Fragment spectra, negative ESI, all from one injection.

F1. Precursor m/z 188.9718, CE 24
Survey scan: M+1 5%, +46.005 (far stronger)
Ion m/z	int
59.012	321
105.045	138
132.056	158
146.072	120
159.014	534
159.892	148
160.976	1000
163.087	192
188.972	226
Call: Precursor loses CO to 160.976. No confident formula. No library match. RT 2.7 min.

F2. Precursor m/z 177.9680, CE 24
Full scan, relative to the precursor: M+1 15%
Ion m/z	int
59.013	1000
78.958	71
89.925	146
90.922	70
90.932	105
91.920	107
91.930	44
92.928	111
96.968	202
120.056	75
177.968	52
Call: Likely inorganic or metal-containing ion. RT 2.7 min.

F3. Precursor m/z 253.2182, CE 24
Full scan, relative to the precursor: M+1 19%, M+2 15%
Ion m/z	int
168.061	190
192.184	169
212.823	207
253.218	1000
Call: Best ion formula, uncertain: C16H29O2-. This scan alone may not settle the call. RT 2.8 min.

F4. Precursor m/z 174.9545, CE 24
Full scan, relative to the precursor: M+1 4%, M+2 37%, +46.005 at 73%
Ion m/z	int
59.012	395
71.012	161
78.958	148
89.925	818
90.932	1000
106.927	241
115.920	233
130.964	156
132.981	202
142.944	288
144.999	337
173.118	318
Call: Likely inorganic or metal-containing ion. RT 2.8 min.

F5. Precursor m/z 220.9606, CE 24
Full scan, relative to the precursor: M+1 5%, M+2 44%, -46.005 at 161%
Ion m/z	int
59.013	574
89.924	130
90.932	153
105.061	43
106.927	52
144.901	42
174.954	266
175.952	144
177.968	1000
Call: Likely inorganic or metal-containing ion. RT 2.8 min.

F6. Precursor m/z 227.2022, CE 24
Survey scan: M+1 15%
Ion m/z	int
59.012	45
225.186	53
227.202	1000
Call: Best ion formula, uncertain: C14H27O2-. RT 2.8 min.

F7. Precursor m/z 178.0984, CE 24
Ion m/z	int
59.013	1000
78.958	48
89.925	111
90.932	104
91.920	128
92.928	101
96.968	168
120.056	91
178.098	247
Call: Candidate ion formulas, none certain: C9H12N3O-, score 0.52. Top candidate: [M-H]- of C9H13N3O. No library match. The spectrum may be mixed. RT 2.8 min.

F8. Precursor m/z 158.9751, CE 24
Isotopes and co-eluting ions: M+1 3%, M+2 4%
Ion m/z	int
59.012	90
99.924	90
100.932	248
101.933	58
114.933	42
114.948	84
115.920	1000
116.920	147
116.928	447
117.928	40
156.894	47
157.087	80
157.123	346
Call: Likely inorganic or metal-containing ion. RT 2.8 min.

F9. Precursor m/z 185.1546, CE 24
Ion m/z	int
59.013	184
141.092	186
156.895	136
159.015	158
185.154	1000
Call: Ion formula C11H21O2-; adduct and structure open. This scan alone may not settle the call. The spectrum may be mixed. RT 2.8 min.
Chance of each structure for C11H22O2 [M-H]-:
- undec-1-ene-1,11-diol, OC=CCCCCCCCCCO 0.11
- other 0.89

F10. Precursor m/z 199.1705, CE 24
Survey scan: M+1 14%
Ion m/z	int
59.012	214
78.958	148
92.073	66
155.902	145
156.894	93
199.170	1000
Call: Best ion formula, uncertain: C12H23O2-. This scan alone may not settle the call. RT 2.8 min.

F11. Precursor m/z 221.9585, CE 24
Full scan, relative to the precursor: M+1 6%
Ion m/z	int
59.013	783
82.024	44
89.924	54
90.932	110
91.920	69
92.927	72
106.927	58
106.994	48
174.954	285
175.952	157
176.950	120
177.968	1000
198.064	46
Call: Likely inorganic or metal-containing ion. RT 2.7 min.

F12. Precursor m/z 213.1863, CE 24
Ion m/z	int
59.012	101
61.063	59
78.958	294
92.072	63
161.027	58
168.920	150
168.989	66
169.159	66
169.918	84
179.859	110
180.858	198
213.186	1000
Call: Best ion formula, uncertain: C13H25O2-. This scan alone may not settle the call. The spectrum may be mixed. RT 2.8 min.

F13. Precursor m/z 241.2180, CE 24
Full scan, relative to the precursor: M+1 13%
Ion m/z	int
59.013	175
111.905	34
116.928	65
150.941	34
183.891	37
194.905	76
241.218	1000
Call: Best ion formula, uncertain: C15H29O2-. This scan alone may not settle the call. RT 2.8 min.

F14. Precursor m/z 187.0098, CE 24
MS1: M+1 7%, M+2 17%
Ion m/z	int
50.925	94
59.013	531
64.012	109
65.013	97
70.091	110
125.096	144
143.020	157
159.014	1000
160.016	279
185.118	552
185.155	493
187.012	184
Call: Precursor loses CO to 159.014, CO2 to 143.020. No confident formula. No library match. RT 2.8 min.

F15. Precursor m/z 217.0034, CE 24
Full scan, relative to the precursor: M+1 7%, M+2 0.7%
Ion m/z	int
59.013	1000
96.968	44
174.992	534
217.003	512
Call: Precursor loses C2H2O to 174.992. Candidate ion formulas, none certain: C4H11O6P2-, score 0.68. Top candidate: [M-H]- of C4H12O6P2. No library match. RT 2.7 min.

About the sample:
Organism or sample type: Homo sapiens
Mass spectrometer: Thermo Q Exactive Orbitrap
Genotype: IFITM3 overexpression
Strain: K562
Material: cultured cells
This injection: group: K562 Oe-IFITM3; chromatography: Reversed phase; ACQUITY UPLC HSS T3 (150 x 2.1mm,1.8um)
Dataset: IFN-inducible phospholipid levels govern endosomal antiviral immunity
